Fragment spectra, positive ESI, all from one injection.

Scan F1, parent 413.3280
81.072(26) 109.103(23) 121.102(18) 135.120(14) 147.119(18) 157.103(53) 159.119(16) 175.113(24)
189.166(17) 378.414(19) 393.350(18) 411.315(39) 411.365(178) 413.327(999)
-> By mass alone: 109.103 C8H13+, 81.072 C6H9+. RT = 478 s

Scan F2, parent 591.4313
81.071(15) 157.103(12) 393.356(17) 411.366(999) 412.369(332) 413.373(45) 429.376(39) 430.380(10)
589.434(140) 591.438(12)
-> Likely formula C35H58O7 ([M+H]+, ion C35H59O7+). This scan alone may not settle the call. (p = 0.84). RT = 478 s.
Ranked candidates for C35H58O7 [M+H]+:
  CCC(CCC(C)C1CCC2C3C(=O)C=C4CC(OC5OC(CO)C(O)C(O)C5O)CCC4(C)C3CCC12C)C(C)C (0.38)
  not listed (0.62)
Assigned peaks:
  411.366 C29H47O+

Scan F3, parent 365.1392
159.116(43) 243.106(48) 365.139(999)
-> Ion formula probably C20H22NaO5+. This scan alone may not settle the call. RT = 482 s

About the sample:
Sample origin: Homo sapiens
Acquired on: maXis
Preparation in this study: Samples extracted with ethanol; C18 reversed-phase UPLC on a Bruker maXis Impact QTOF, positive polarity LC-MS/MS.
Material: feces
Clinical group: healthy late preterm infant
Method: C18 RP-UPLC maXis Impact positive mode
